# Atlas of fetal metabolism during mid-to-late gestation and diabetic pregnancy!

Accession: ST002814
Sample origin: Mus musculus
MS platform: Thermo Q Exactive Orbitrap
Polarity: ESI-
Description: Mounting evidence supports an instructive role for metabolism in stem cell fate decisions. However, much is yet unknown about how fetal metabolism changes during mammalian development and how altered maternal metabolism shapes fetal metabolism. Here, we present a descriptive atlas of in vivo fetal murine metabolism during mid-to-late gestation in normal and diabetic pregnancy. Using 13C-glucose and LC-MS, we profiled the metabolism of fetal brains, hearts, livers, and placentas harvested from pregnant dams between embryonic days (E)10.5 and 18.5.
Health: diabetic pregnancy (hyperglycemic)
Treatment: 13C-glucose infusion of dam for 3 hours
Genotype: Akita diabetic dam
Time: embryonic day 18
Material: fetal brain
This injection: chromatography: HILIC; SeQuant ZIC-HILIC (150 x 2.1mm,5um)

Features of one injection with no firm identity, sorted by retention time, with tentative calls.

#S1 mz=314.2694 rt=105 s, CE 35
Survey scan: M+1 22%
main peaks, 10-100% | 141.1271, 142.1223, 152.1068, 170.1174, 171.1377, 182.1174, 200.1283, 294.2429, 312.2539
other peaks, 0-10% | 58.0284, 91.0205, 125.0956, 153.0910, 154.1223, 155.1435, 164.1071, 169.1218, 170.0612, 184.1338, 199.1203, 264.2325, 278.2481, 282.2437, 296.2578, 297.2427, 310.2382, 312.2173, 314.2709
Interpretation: Ion formula C18H36NO3-; adduct and structure open.

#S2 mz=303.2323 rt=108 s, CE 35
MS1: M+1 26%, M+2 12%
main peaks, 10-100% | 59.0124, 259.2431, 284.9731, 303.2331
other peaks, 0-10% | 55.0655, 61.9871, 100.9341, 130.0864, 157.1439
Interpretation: Ion formula C20H31O2-; adduct and structure open.

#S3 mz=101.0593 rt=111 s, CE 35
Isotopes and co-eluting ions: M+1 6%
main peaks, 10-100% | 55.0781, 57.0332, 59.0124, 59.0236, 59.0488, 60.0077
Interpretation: Neutral losses: C2H2O to 59.0488, C3H6 to 59.0124.

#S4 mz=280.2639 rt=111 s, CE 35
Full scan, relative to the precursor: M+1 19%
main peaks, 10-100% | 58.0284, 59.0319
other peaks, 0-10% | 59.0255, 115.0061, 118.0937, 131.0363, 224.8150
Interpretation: Tentative composition C18H34NO-.

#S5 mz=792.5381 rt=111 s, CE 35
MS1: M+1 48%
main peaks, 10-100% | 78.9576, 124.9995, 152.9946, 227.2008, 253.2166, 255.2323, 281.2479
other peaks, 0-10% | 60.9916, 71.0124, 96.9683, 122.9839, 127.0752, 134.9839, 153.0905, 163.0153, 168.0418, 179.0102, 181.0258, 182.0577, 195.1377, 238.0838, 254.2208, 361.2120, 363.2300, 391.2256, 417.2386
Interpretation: [M-H]- of C41H80NO11P; a weak lead is CCCCCCCCCCCCCCCC(=O)OCC(COP(=O)(O)OCCNC(=O)OCCOC)OC(=O)CCCCCCCCCCCCCCC or something close to it.
Structure candidates for C41H80NO11P [M-H]-, most likely first: CCCCCCCCCCCCCCCC(=O)OCC(COP(=O)(O)OCCNC(=O)OCCOC)OC(=O)CCCCCCCCCCCCCCC (51%) | other (49%)
Peak assignments: 227.2008 C14H27O2- | 253.2166 C16H29O2- | 255.2323 C16H31O2- | 281.2479 C18H33O2-

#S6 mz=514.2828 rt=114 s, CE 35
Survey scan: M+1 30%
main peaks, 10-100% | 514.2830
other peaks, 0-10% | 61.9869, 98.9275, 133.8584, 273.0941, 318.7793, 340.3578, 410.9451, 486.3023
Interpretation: Tentative composition C26H44NO7S-. This scan alone may not settle the call.

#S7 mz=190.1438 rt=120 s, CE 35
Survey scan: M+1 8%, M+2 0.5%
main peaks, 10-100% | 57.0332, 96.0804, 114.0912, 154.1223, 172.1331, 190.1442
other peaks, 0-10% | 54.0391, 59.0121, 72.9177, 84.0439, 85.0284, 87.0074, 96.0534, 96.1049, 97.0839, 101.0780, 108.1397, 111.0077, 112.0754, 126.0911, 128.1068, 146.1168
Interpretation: Ion formula C9H20NO3-; adduct and structure open.

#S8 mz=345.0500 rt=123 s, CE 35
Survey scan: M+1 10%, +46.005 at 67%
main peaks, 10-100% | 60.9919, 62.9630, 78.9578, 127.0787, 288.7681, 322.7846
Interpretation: Likely inorganic or metal-containing ion.
